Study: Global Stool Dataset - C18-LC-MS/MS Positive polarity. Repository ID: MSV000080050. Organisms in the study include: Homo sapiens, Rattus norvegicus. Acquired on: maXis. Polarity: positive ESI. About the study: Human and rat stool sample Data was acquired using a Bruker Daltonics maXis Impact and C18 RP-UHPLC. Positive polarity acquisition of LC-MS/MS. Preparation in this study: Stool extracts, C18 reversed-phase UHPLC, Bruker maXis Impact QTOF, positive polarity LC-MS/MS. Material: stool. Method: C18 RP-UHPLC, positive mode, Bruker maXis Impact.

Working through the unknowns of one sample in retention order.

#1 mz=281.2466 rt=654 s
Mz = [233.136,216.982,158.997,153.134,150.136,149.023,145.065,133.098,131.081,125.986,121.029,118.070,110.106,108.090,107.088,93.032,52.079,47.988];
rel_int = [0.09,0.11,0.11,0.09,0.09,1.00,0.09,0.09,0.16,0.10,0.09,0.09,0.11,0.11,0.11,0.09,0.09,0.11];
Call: Ion formula probably C18H33O2+. This scan alone may not settle the call. Some main peaks are unassigned, so the spectrum may be mixed.

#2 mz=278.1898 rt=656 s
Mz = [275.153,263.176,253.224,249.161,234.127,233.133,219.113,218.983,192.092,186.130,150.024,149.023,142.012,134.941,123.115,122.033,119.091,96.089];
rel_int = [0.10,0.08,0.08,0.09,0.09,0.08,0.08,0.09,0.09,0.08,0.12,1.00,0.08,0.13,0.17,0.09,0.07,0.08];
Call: Ion formula probably C20H24N+. This scan alone may not settle the call. Some main peaks are unassigned, so the spectrum may be mixed.

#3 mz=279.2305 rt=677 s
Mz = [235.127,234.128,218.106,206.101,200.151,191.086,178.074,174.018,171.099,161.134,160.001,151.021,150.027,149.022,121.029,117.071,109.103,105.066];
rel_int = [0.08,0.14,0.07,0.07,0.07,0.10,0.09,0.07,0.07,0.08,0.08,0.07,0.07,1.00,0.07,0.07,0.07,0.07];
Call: The ion is C18H31O2+. This scan alone may not settle the call. Some main peaks are unassigned, so the spectrum may be mixed.

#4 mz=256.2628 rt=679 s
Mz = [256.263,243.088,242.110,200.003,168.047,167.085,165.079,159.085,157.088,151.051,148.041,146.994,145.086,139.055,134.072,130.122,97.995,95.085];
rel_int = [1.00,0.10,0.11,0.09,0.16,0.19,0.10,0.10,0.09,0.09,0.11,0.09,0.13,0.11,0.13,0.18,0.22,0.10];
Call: Ion formula probably C16H34NO+. This scan alone may not settle the call.

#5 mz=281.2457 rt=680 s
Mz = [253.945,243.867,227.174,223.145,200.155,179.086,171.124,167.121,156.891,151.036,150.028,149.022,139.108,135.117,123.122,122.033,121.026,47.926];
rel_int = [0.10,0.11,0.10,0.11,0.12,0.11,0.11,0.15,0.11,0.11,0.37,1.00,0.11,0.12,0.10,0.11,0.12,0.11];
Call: Fragments with one fitting formula: 135.117 C10H15+.

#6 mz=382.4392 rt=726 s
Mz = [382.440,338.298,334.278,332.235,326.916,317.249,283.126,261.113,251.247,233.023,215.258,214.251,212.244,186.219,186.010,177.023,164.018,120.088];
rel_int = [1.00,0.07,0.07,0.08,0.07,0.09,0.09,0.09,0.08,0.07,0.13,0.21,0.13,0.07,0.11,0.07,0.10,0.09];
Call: Ion formula probably C26H56N+. This scan alone may not settle the call.

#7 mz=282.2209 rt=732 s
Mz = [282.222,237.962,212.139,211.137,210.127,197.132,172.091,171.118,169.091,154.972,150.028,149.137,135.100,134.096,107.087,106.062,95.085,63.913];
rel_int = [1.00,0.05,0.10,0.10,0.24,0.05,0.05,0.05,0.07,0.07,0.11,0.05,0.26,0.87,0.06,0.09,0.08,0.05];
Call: Likely formula C20H27N ([M+H]+, ion C20H28N+).
Annotated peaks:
- 95.085 C7H11+ loss of C13H17N
- 134.096 C9H12N+ loss of C11H16
- 197.132 C15H17+ loss of C5H11N
- 210.127 C15H16N+ loss of C5H12
- 282.222 C20H28N+ (precursor)
Ranked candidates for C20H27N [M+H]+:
- 0.37 DBDPA, CC(C)(C)c1ccc(Nc2ccc(C(C)(C)C)cc2)cc1
- 0.33 N-phenyl-4-(2,4,4-trimethylpentan-2-yl)aniline, CC(C)(C)CC(C)(C)c1ccc(Nc2ccccc2)cc1
- 0.30 not listed

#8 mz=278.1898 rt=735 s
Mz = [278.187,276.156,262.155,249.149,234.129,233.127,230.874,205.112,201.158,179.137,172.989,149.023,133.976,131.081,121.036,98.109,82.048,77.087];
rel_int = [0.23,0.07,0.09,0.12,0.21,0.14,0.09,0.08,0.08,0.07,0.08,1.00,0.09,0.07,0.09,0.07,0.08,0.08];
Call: Ion formula probably C20H24N+. This scan alone may not settle the call. Some main peaks are unassigned, so the spectrum may be mixed.
